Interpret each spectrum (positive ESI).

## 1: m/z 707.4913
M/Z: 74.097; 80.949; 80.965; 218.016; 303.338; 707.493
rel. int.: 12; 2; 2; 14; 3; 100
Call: Tentative composition C35H72NaO12+. This ion alone may not settle the call. tR 633 s.

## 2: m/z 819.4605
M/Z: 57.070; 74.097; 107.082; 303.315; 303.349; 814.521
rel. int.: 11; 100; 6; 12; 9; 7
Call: Small ions: 107.082 C3H11N2O2+, 74.097 C4H12N+, 57.070 C4H9+. tR 647 s.

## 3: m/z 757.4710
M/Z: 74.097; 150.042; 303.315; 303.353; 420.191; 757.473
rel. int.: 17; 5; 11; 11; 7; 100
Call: The ion is C38H70NaO13+. This ion alone may not settle the call. tR 596 s.

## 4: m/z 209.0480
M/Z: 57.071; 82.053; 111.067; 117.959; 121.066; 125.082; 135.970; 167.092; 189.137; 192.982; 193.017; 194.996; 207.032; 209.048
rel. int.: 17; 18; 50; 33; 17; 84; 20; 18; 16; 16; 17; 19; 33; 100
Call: Small ions: 111.067 C4H7N4+. tR 851 s.

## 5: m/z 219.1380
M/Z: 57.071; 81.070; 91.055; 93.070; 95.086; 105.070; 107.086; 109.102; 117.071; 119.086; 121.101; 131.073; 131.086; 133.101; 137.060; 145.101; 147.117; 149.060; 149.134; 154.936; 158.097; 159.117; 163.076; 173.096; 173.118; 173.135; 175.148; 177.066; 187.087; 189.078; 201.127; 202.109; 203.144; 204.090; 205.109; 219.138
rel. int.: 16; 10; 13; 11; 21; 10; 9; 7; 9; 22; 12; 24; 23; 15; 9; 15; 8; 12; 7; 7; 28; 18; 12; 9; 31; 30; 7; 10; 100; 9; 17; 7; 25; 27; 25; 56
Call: The ion is C14H19O2+. tR 566 s.

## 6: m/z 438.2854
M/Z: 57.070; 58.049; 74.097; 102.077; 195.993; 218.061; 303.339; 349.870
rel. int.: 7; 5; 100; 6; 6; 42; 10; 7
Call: Tentative composition C24H40NO6+. This scan alone may not settle the call. Estimated probability 0.72. tR 530 s.
Assigned peaks: 57.070 C4H9+; 74.097 C4H12N+

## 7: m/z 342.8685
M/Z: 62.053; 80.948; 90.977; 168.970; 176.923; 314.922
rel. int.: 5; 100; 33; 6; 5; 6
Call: Likely inorganic or metal-containing ion. Estimated probability 0.65. tR 785 s.

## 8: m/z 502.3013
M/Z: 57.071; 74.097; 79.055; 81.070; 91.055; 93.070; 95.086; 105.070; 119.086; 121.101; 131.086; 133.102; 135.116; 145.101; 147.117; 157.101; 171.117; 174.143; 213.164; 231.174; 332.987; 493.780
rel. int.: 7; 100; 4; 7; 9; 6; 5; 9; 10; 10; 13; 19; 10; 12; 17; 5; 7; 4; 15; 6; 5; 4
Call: Candidate ion formulas, none certain: C25H44NO9+ (66% of fragment height). Under C25H44NO9+: peaks explained: 231.174 C16H23O+, 213.164 C16H21+, 171.117 C13H15+, 157.101 C12H13+, 147.117 C11H15+, 145.101 C11H13+, 135.116 C10H15+, 133.102 C10H13+, 131.086 C10H11+, 121.101 C9H13+, 119.086 C9H11+, 105.070 C8H9+, 95.086 C7H11+, 93.070 C7H9+, 91.055 C7H7+, 81.070 C6H9+, 79.055 C6H7+, 57.071 C4H9+. tR 519 s.

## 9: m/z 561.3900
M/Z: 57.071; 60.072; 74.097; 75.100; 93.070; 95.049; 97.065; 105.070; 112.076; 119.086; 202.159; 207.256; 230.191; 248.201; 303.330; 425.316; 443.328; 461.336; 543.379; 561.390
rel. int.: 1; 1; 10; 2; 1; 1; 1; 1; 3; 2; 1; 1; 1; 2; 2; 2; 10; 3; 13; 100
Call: Tentative composition C32H53N2O6+. Estimated probability 0.88. tR 395 s.
Assigned peaks: 57.071 C4H9+; 74.097 C4H12N+; 93.070 C7H9+; 95.049 C6H7O+; 97.065 C6H9O+; 105.070 C8H9+; 112.076 C6H10NO+; 119.086 C9H11+; 202.159 C14H20N+; 230.191 C16H24N+; 248.201 C16H26NO+; 425.316 C24H43NO5+•; 443.328 C27H43N2O3+ loss of C5H10O3; 561.390 C32H53N2O6+ precursor

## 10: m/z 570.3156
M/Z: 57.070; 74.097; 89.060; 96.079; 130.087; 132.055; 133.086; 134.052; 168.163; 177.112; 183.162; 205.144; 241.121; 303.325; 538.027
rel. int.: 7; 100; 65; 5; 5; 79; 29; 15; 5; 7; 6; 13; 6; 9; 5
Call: Small ions: 133.086 C6H13O3+, 89.060 C4H9O2+, 74.097 C4H12N+, 57.070 C4H9+. Often a marker: 133.086 (polyethylene glycol unit), 89.060 (polyethylene glycol unit); isomers are possible. Candidate ion formulas, none certain: C27H50NNaO8P+ (82% of fragment height). tR 677 s.

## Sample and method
Source given for the study: environmental samples
Acquired on: Q Exactive
Preparation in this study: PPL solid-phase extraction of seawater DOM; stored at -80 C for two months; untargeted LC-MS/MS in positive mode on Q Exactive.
Method: LC-MS/MS positive mode, Q Exactive
Setting: CTD cast seawater
Material: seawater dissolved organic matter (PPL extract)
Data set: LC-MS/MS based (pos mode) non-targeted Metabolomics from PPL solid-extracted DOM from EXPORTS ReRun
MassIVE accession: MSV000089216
